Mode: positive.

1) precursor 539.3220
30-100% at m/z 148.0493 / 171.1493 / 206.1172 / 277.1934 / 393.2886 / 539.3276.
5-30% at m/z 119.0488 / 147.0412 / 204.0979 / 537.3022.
Small ions: 171.1493 C9H19N2O+. Elutes at 168 s.

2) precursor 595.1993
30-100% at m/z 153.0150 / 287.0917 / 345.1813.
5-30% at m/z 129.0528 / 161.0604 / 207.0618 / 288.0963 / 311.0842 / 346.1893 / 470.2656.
Ion formula probably C28H35O14+. Much of the strong signal is not assigned to this ion. Elutes at 206 s.

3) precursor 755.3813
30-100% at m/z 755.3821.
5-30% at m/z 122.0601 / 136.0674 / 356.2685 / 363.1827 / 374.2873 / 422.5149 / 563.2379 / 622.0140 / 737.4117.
Ion formula probably C36H60NaO15+. Another ion of the same compound would help confirm this. Elutes at 230 s.

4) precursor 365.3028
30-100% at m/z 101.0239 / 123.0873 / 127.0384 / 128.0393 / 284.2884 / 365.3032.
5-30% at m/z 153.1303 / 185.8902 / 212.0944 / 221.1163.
Ion formula probably C23H41O3+. A better scan would help confirm this. Elutes at 519 s.

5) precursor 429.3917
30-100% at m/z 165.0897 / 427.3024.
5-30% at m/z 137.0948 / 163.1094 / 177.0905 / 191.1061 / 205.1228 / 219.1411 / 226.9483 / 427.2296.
Unassigned. Elutes at 549 s.

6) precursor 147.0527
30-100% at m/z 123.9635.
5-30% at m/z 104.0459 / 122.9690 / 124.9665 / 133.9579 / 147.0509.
Reads as inorganic or metal-containing ion. Elutes at 561 s.

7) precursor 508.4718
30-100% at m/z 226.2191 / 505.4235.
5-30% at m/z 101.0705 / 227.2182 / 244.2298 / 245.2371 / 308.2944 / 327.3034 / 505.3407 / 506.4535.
Ion formula probably C32H62NO3+. Much of the strong signal is not assigned to this ion. Elutes at 572 s.

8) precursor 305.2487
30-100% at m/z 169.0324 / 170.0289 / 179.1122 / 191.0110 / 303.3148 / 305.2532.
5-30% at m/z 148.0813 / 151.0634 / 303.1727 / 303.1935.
Ion formula probably C20H33O2+. A better scan would help confirm this. Elutes at 591 s.

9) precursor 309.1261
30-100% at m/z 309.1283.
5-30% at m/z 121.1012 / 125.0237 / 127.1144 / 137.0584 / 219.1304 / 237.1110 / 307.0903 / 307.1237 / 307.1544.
Small ions: 125.0237 C6H5O3+, 121.1012 C9H13+. Elutes at 591 s.

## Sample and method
Sample origin: Homo sapiens
Mass spectrometer: impact
Preparation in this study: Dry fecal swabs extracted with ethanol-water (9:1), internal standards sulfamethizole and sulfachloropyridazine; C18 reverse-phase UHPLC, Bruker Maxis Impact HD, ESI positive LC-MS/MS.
Clinical group: healthy
Extract: ethanol-water (9:1)
Time: day 0
Method: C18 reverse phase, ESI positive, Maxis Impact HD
Material: feces
Dataset: Malawi Legume Study
Keywords: Stool, metabolomics
